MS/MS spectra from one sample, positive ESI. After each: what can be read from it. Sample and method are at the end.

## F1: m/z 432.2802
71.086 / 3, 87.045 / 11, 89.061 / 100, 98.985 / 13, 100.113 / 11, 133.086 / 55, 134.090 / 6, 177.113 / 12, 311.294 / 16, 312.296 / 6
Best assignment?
[M+NH4]+ of C18H38O10, probably Nonaethylene glycol, OCCOCCOCCOCCOCCOCCOCCOCCOCCO. Likely class: Organooxygen compounds. Retention time: 14.7 min.
Ranked candidates for C18H38O10 [M+NH4]+: Nonaethylene glycol, OCCOCCOCCOCCOCCOCCOCCOCCOCCO, p=0.84 | other, p=0.16
Peak formulas, by exact mass: 177.113 C8H17O4+ | 133.086 C6H13O3+ | 89.061 C4H9O2+ | 87.045 C4H7O2+

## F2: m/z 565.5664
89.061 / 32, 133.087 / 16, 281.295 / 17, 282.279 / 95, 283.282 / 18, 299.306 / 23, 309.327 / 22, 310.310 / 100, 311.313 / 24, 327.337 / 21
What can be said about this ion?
[M+H]+ of C36H72N2O2; probably N-[2-(hexadecanoylamino)ethyl]octadecanamide, CCCCCCCCCCCCCCCCCC(=O)NCCNC(=O)CCCCCCCCCCCCCCC or a near isomer. Retention time: 14.7 min.
Ranked candidates for C36H72N2O2 [M+H]+: N-[2-(hexadecanoylamino)ethyl]octadecanamide, CCCCCCCCCCCCCCCCCC(=O)NCCNC(=O)CCCCCCCCCCCCCCC, p=0.71 | other, p=0.29
Peak formulas, by exact mass: 327.337 C20H43N2O+ | 310.310 C20H40NO+ | 309.327 C20H41N2+ | 299.306 C18H39N2O+ | 282.279 C18H36NO+ | 281.295 C18H37N2+

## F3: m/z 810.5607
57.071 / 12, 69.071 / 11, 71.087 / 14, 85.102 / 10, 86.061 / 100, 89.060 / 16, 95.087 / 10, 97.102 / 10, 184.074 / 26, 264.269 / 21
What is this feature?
Tentative composition C45H81NO9P+. Another ion of the same compound would help confirm this. Retention time: 14.7 min.
Peak formulas, by exact mass: 264.269 C18H34N+ | 184.074 C5H15NO4P+ | 97.102 C7H13+ | 95.087 C7H11+ | 86.061 C4H8NO+ | 85.102 C6H13+ | 71.087 C5H11+ | 69.071 C5H9+ | 57.071 C4H9+

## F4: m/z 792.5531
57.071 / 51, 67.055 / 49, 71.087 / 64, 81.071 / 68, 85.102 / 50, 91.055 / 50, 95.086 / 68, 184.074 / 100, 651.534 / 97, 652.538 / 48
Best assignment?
Tentative composition C45H79NO8P+. Likely class: Glycerophospholipids. Retention time: 14.7 min.
Peak formulas, by exact mass: 184.074 C5H15NO4P+ | 95.086 C7H11+ | 91.055 C7H7+ | 85.102 C6H13+ | 81.071 C6H9+ | 71.087 C5H11+ | 67.055 C5H7+ | 57.071 C4H9+

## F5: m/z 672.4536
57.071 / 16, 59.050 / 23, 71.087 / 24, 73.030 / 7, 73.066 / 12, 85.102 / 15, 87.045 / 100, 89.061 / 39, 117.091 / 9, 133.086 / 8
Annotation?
Tentative composition C32H66NO13+. This spectrum alone may not be enough to confirm it. Retention time: 14.7 min.
Peak formulas, by exact mass: 133.086 C6H13O3+ | 117.091 C6H13O2+ | 89.061 C4H9O2+ | 87.045 C4H7O2+ | 85.102 C6H13+ | 73.066 C4H9O+ | 73.030 C3H5O2+ | 71.087 C5H11+ | 59.050 C3H7O+ | 57.071 C4H9+

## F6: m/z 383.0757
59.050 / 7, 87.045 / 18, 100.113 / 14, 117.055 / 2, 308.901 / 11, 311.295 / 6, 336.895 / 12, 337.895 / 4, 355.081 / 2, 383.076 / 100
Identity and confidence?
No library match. No formula scored well. Small ions: 117.055 C5H9O3+, 100.113 C6H14N+, 87.045 C4H7O2+, 59.050 C3H7O+. Retention time: 14.7 min.

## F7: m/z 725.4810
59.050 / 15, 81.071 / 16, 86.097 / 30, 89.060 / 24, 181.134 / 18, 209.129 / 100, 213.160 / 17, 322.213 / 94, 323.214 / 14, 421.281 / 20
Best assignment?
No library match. No formula scored well. Small ions: 89.060 C4H9O2+, 86.097 C5H12N+, 81.071 C6H9+. Possible markers: 89.060 (polyethylene glycol unit), 86.097 (leucine or isoleucine immonium). Retention time: 14.7 min.

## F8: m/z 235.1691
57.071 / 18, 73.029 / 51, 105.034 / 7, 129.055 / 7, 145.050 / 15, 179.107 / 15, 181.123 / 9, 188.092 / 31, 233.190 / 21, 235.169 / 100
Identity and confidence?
Ion C15H23O2+, likely [M+H]+ of C15H22O2; structure open. Retention time: 14.7 min.
Peak formulas, by exact mass: 235.169 precursor | 181.123 C11H17O2+ (C4H6 lost) | 179.107 C11H15O2+ (C4H8 lost) | 105.034 C7H5O+ (C8H18O lost) | 73.029 C3H5O2+ (C12H18 lost) | 57.071 C4H9+ (C11H14O2 lost)

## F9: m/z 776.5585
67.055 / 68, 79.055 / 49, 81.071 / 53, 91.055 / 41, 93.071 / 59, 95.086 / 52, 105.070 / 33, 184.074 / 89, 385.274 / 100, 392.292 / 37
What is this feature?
Tentative composition C45H79NO7P+. Likely class: Glycerophospholipids. Retention time: 14.7 min.
Peak formulas, by exact mass: 392.292 C20H43NO4P+ | 184.074 C5H15NO4P+ | 105.070 C8H9+ | 95.086 C7H11+ | 93.071 C7H9+ | 91.055 C7H7+ | 81.071 C6H9+ | 79.055 C6H7+ | 67.055 C5H7+

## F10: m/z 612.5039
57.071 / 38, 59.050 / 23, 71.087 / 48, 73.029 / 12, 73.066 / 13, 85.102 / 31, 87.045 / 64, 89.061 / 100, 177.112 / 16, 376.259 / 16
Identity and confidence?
[M+NH4]+ of C32H66O9; a weak lead is CCCCCCCCCCCCCCCCOCCOCCOCCOCCOCCOCCOCCOCCO or something close to it. Likely class: Organooxygen compounds. Retention time: 14.7 min.
Ranked candidates for C32H66O9 [M+NH4]+: CCCCCCCCCCCCCCCCOCCOCCOCCOCCOCCOCCOCCOCCO, p=0.24 | CCCCCCCCCCCCCCOCC(C)OCC(C)OCCOCCOCCOCCOCCOCCO, p=0.08 | CCCCCCCCCCCCCCCOCC(C)OCCOCCOCCOCCOCCOCCOCCO, p=0.03 | other, p=0.65
Peak formulas, by exact mass: 87.045 C4H7O2+ | 85.102 C6H13+ | 73.066 C4H9O+ | 73.029 C3H5O2+ | 71.087 C5H11+ | 59.050 C3H7O+ | 57.071 C4H9+

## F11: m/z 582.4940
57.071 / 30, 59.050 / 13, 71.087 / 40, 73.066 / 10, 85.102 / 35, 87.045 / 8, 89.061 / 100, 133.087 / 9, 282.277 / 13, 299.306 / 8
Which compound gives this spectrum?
[M+NH4]+ of C31H64O8; a weak lead is CCCCCCCCCCCCCCCCCOCCOCCOCCOCCOCCOCCOCCO or something close to it. Likely class: Organooxygen compounds. Retention time: 14.7 min.
Ranked candidates for C31H64O8 [M+NH4]+: CCCCCCCCCCCCCCCCCOCCOCCOCCOCCOCCOCCOCCO, p=0.18 | CCCCCCCCCCCCCCOCC(C)OCC(C)OCC(C)OCCOCCOCCOCCO, p=0.08 | CCCCCCCCCCCCCCCOCC(C)OCC(C)OCCOCCOCCOCCOCCO, p=0.07 | other, p=0.67
Peak formulas, by exact mass: 87.045 C4H7O2+ | 85.102 C6H13+ | 73.066 C4H9O+ | 71.087 C5H11+ | 59.050 C3H7O+ | 57.071 C4H9+

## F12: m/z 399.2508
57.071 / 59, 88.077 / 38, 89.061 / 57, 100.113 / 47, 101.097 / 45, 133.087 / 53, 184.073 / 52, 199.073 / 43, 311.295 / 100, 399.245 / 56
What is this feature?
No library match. No formula scored well. Small ions: 133.087 C6H13O3+, 101.097 C6H13O+, 100.113 C6H14N+, 89.061 C4H9O2+, 88.077 C4H10NO+. Possible markers: 133.087 (polyethylene glycol unit), 89.061 (polyethylene glycol unit). Retention time: 14.7 min.

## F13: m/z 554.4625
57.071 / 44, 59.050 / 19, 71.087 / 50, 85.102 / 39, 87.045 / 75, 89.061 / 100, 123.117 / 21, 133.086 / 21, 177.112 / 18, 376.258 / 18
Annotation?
[M+NH4]+ of C29H60O8; a weak lead is CCCCCCCCCCCCCCCOCCOCCOCCOCCOCCOCCOCCO or something close to it. Likely class: Organooxygen compounds. Retention time: 14.7 min.
Ranked candidates for C29H60O8 [M+NH4]+: CCCCCCCCCCCCOCC(C)OCC(C)OCC(C)OCCOCCOCCOCCO, p=0.19 | CCCCCCCCCCCCCOCC(C)OCC(C)OCCOCCOCCOCCOCCO, p=0.05 | CCCCCCCCCCCCOCCOCCOCCOCCOCCOCCOCCOC(C)C, p=0.05 | CCCCCCCCCCCCCCCOCCOCCOCCOCCOCCOCCOCCO, p=0.04 | other, p=0.67
Peak formulas, by exact mass: 123.117 C9H15+ | 87.045 C4H7O2+ | 85.102 C6H13+ | 71.087 C5H11+ | 59.050 C3H7O+ | 57.071 C4H9+

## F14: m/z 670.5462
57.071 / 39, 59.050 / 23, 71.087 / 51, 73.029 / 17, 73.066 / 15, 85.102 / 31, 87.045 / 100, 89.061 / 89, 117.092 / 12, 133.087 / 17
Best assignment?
Ion C35H76NO10+, likely [M+NH4]+ of C35H72O10; structure open. Likely class: Organooxygen compounds. Retention time: 14.8 min.
Ranked candidates for C35H72O10 [M+NH4]+: CCCCCCCCCCCCOCC(C)OCC(C)OCC(C)OCC(C)OCC(C)OCCOCCOCCOCCO, p=0.07 | CCCCCCCCCCCCOCCOCCOCCOCCOCCOCCOCCOCCOCCOCCCCC, p=0.07 | CCCCCCCCCCCCOCCOCCOCCOCCOC(C)COC(C)COC(C)COC(C)COC(C)CO, p=0.05 | CCCCCCCCCCCCOCCOCCOCCOCCOCCOCCOCCOCCOCCOCC(C)CC, p=0.05 | other, p=0.76
Peak formulas, by exact mass: 117.092 C6H13O2+ | 87.045 C4H7O2+ | 85.102 C6H13+ | 73.066 C4H9O+ | 73.029 C3H5O2+ | 71.087 C5H11+ | 59.050 C3H7O+ | 57.071 C4H9+

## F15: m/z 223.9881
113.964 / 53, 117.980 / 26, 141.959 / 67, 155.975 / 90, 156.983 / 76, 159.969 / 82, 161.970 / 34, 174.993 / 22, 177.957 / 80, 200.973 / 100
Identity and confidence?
Likely inorganic or metal-containing ion. Retention time: 14.8 min.

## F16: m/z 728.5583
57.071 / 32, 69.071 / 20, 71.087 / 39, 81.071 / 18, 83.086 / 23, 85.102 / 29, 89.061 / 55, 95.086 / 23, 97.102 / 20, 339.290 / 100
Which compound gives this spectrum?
Likely the lipid PE O-36:3 (C41H78NO7P, [M+H]+). Retention time: 14.8 min.
Peak formulas, by exact mass: 339.290 C21H39O3+ | 97.102 C7H13+ | 95.086 C7H11+ | 85.102 C6H13+ | 83.086 C6H11+ | 81.071 C6H9+ | 71.087 C5H11+ | 69.071 C5H9+ | 57.071 C4H9+

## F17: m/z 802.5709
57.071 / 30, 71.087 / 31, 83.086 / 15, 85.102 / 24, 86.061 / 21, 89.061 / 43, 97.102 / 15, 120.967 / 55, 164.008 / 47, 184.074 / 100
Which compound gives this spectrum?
Tentative composition C45H82NNaO7P+. Likely class: Glycerophospholipids. Retention time: 14.8 min.
Peak formulas, by exact mass: 164.008 C2H8NNaO4P+ | 97.102 C7H13+ | 86.061 C4H8NO+ | 85.102 C6H13+ | 83.086 C6H11+ | 71.087 C5H11+ | 57.071 C4H9+

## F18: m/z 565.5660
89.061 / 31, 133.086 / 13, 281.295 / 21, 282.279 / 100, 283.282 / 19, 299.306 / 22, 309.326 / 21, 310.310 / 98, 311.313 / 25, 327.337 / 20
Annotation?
[M+H]+ of C36H72N2O2; probably N-[2-(hexadecanoylamino)ethyl]octadecanamide, CCCCCCCCCCCCCCCCCC(=O)NCCNC(=O)CCCCCCCCCCCCCCC or a near isomer. Retention time: 14.8 min.
Ranked candidates for C36H72N2O2 [M+H]+: N-[2-(hexadecanoylamino)ethyl]octadecanamide, CCCCCCCCCCCCCCCCCC(=O)NCCNC(=O)CCCCCCCCCCCCCCC, p=0.71 | other, p=0.29
Peak formulas, by exact mass: 327.337 C20H43N2O+ | 310.310 C20H40NO+ | 309.326 C20H41N2+ | 299.306 C18H39N2O+ | 282.279 C18H36NO+ | 281.295 C18H37N2+

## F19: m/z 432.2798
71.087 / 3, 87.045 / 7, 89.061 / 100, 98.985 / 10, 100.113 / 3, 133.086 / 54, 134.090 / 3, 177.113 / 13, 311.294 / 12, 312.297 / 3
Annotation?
Tentatively Nonaethylene glycol, OCCOCCOCCOCCOCCOCCOCCOCCOCCO (C18H38O10, [M+NH4]+). Likely class: Organooxygen compounds. Retention time: 14.8 min.
Ranked candidates for C18H38O10 [M+NH4]+: Nonaethylene glycol, OCCOCCOCCOCCOCCOCCOCCOCCOCCO, p=0.67 | other, p=0.33
Peak formulas, by exact mass: 177.113 C8H17O4+ | 133.086 C6H13O3+ | 89.061 C4H9O2+ | 87.045 C4H7O2+

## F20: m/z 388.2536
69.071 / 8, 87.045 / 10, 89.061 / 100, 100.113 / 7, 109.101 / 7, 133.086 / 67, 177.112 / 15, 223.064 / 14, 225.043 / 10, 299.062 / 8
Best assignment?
[M+NH4]+ of C16H34O9, probably Octaethylene glycol, OCCOCCOCCOCCOCCOCCOCCOCCO. Likely class: Organooxygen compounds. Retention time: 14.9 min.
Ranked candidates for C16H34O9 [M+NH4]+: Octaethylene glycol, OCCOCCOCCOCCOCCOCCOCCOCCO, p=0.73 | other, p=0.27
Peak formulas, by exact mass: 133.086 C6H13O3+ | 109.101 C8H13+ | 89.061 C4H9O2+ | 87.045 C4H7O2+ | 69.071 C5H9+

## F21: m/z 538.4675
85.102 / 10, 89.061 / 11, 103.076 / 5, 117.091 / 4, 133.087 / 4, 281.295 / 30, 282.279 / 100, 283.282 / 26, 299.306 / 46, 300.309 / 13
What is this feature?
The ion is C29H64NO7+. A better scan would help confirm this. Retention time: 14.9 min.

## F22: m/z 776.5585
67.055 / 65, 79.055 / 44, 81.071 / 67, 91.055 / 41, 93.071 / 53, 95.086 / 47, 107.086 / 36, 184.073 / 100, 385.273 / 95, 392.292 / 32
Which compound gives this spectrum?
Tentative composition C45H79NO7P+. Likely class: Glycerophospholipids. Retention time: 14.9 min.
Peak formulas, by exact mass: 392.292 C24H40O4+• | 385.273 C18H42O6P+ | 184.073 C5H15NO4P+ | 107.086 C8H11+ | 95.086 C7H11+ | 93.071 C7H9+ | 91.055 C7H7+ | 81.071 C6H9+ | 79.055 C6H7+ | 67.055 C5H7+

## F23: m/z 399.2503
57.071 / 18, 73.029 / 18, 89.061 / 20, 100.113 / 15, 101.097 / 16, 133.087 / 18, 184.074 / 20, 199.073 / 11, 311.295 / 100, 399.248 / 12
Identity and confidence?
Tentative composition C18H40O7P+. Retention time: 14.9 min.

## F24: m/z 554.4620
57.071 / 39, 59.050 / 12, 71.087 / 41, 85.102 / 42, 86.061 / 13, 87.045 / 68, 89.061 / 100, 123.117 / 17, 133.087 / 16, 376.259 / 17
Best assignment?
[M+NH4]+ of C29H60O8; a weak lead is CCCCCCCCCCCCCCCOCCOCCOCCOCCOCCOCCOCCO or something close to it. Likely class: Organooxygen compounds. Retention time: 14.9 min.
Ranked candidates for C29H60O8 [M+NH4]+: CCCCCCCCCCCCOCC(C)OCC(C)OCC(C)OCCOCCOCCOCCO, p=0.19 | CCCCCCCCCCCCCOCC(C)OCC(C)OCCOCCOCCOCCOCCO, p=0.05 | CCCCCCCCCCCCOCCOCCOCCOCCOCCOCCOCCOC(C)C, p=0.05 | CCCCCCCCCCCCCCCOCCOCCOCCOCCOCCOCCOCCO, p=0.04 | other, p=0.67
Peak formulas, by exact mass: 123.117 C9H15+ | 87.045 C4H7O2+ | 85.102 C6H13+ | 71.087 C5H11+ | 59.050 C3H7O+ | 57.071 C4H9+

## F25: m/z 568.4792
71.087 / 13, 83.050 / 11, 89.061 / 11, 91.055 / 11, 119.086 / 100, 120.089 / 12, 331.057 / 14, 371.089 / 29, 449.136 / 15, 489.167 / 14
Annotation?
Ion C30H66NO8+, likely [M+NH4]+ of C30H62O8; structure open. A better scan would help confirm this. Retention time: 14.9 min.
Ranked candidates for C30H62O8 [M+NH4]+: CCCCCCCCCCCCCCCCOCCOCCOCCOCCOCCOCCOCCO, p=0.27 | CCCCCCCCOCCOCCOCCOCCOCCOCCOCCOCCCCCCCC, p=0.04 | other, p=0.69
Peak formulas, by exact mass: 119.086 C9H11+ | 91.055 C7H7+ | 83.050 C5H7O+ | 71.087 C5H11+

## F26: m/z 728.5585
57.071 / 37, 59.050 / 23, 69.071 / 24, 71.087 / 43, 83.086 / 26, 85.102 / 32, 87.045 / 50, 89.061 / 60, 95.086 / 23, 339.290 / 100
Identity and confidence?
Likely the lipid PE O-36:3 (C41H78NO7P, [M+H]+). Retention time: 15.0 min.
Peak formulas, by exact mass: 339.290 C21H39O3+ | 95.086 C7H11+ | 87.045 C4H7O2+ | 85.102 C6H13+ | 83.086 C6H11+ | 71.087 C5H11+ | 69.071 C5H9+ | 59.050 C3H7O+ | 57.071 C4H9+

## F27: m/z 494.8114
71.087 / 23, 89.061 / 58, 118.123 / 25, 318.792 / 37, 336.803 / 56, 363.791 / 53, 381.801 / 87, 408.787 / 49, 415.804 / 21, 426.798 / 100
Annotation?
Likely inorganic or metal-containing ion. Retention time: 15.0 min.

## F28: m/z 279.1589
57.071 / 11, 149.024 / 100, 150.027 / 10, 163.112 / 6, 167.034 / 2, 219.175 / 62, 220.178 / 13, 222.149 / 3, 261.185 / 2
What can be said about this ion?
[M+H]+ of C16H22O4; a weak lead is Diisobutyl phthalate, CC(C)COC(=O)c1ccccc1C(=O)OCC(C)C or something close to it. Likely class: Benzene and substituted derivatives. Retention time: 15.0 min.
Ranked candidates for C16H22O4 [M+H]+: Dibutyl phthalate, CCCCOC(=O)c1ccccc1C(=O)OCCCC, p=0.30 | Diisobutyl phthalate, CC(C)COC(=O)c1ccccc1C(=O)OCC(C)C, p=0.09 | Di-tert-butyl phthalate, CC(C)(C)OC(=O)c1ccccc1C(=O)OC(C)(C)C, p=0.06 | other, p=0.55
Peak formulas, by exact mass: 163.112 C11H15O+ (C5H8O3 lost) | 149.024 C8H5O3+ (C8H18O lost) | 57.071 C4H9+

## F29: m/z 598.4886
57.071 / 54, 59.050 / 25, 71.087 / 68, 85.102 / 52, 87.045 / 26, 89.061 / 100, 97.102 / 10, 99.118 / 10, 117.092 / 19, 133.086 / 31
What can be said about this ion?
[M+NH4]+ of C31H64O9; a weak lead is CCCCCCCCCCCCCCCOCCOCCOCCOCCOCCOCCOCCOCCO or something close to it. Likely class: Organooxygen compounds. Retention time: 15.0 min.
Ranked candidates for C31H64O9 [M+NH4]+: CCCCCCCCCCCCOCC(C)OCC(C)OCC(C)OCCOCCOCCOCCOCCO, p=0.20 | CCCCCCCCCCCCCCCOCCOCCOCCOCCOCCOCCOCCOCCO, p=0.12 | CCCCCCCCCCCCCOCC(C)OCC(C)OCCOCCOCCOCCOCCOCCO, p=0.06 | other, p=0.62
Peak formulas, by exact mass: 117.092 C6H13O2+ | 99.118 C7H15+ | 97.102 C7H13+ | 87.045 C4H7O2+ | 85.102 C6H13+ | 71.087 C5H11+ | 59.050 C3H7O+ | 57.071 C4H9+

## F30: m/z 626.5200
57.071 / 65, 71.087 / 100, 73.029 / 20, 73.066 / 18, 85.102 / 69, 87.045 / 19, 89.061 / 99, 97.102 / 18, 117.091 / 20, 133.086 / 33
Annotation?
Ion C33H72NO9+, likely [M+NH4]+ of C33H68O9; structure open. Likely class: Organooxygen compounds. Retention time: 15.0 min.
Ranked candidates for C33H68O9 [M+NH4]+: CCCCCCCCCCCCCCCCCOCCOCCOCCOCCOCCOCCOCCOCCO, p=0.18 | CCCCCCCCCCCCCCCOCC(C)OCC(C)OCCOCCOCCOCCOCCOCCO, p=0.09 | CCCCCCCCCCCCOCC(C)OCC(C)OCC(C)OCC(C)OCC(C)OCCOCCOCCO, p=0.06 | other, p=0.67
Peak formulas, by exact mass: 117.091 C6H13O2+ | 97.102 C7H13+ | 87.045 C4H7O2+ | 85.102 C6H13+ | 73.066 C4H9O+ | 73.029 C3H5O2+ | 71.087 C5H11+ | 57.071 C4H9+

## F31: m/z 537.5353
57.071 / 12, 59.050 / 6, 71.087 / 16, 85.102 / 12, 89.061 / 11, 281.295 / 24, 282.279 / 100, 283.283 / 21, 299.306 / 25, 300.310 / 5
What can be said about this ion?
[M+H]+ of C34H68N2O2; a weak lead is N-[2-(hexadecanoylamino)ethyl]hexadecanamide, CCCCCCCCCCCCCCCC(=O)NCCNC(=O)CCCCCCCCCCCCCCC or something close to it. Likely class: Fatty Acyls. Retention time: 15.0 min.
Ranked candidates for C34H68N2O2 [M+H]+: N-[2-(hexadecanoylamino)ethyl]hexadecanamide, CCCCCCCCCCCCCCCC(=O)NCCNC(=O)CCCCCCCCCCCCCCC, p=0.62 | other, p=0.38
Peak formulas, by exact mass: 299.306 C18H39N2O+ | 282.279 C18H36NO+ | 281.295 C18H37N2+ | 85.102 C6H13+ | 71.087 C5H11+ | 59.050 C3H7O+ | 57.071 C4H9+

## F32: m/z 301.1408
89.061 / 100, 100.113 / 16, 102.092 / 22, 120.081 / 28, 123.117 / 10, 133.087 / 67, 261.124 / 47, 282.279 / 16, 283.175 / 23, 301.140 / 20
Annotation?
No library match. No formula scored well. Small ions: 133.087 C6H13O3+, 123.117 C9H15+, 120.081 C8H10N+, 102.092 C5H12NO+, 100.113 C6H14N+, 89.061 C4H9O2+. Possible markers: 133.087 (polyethylene glycol unit), 120.081 (phenylalanine immonium), 89.061 (polyethylene glycol unit). Retention time: 15.0 min.

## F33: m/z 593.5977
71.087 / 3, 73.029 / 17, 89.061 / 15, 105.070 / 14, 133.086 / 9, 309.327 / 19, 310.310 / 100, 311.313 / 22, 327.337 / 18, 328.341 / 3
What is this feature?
[M+H]+ of C38H76N2O2; probably CCCCCCCCCCCCCCCCCC(=O)NCCNC(=O)CCCCCCCCCCCCCCCCC or a near isomer. Likely class: Fatty Acyls. Retention time: 15.0 min.
Ranked candidates for C38H76N2O2 [M+H]+: CCCCCCCCCCCCCCCCCC(=O)NCCNC(=O)CCCCCCCCCCCCCCCCC, p=0.73 | other, p=0.27
Peak formulas, by exact mass: 327.337 C20H43N2O+ | 310.310 C20H40NO+ | 309.327 C20H41N2+ | 105.070 C8H9+ | 73.029 C3H5O2+

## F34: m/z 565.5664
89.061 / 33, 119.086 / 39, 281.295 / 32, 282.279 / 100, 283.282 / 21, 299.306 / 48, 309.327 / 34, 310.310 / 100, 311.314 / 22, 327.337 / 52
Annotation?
[M+H]+ of C36H72N2O2; probably N-[2-(hexadecanoylamino)ethyl]octadecanamide, CCCCCCCCCCCCCCCCCC(=O)NCCNC(=O)CCCCCCCCCCCCCCC or a near isomer. Retention time: 15.0 min.
Ranked candidates for C36H72N2O2 [M+H]+: N-[2-(hexadecanoylamino)ethyl]octadecanamide, CCCCCCCCCCCCCCCCCC(=O)NCCNC(=O)CCCCCCCCCCCCCCC, p=0.70 | other, p=0.30
Peak formulas, by exact mass: 327.337 C20H43N2O+ | 310.310 C20H40NO+ | 309.327 C20H41N2+ | 299.306 C18H39N2O+ | 282.279 C18H36NO+ | 281.295 C18H37N2+ | 119.086 C9H11+

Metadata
Instrument: Q Exactive
Study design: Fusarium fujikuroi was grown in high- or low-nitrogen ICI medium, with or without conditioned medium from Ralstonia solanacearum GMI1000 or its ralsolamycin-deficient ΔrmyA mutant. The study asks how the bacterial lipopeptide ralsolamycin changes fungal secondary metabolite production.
Sample metadata: run type: blank
Study: Fusarium
Accession: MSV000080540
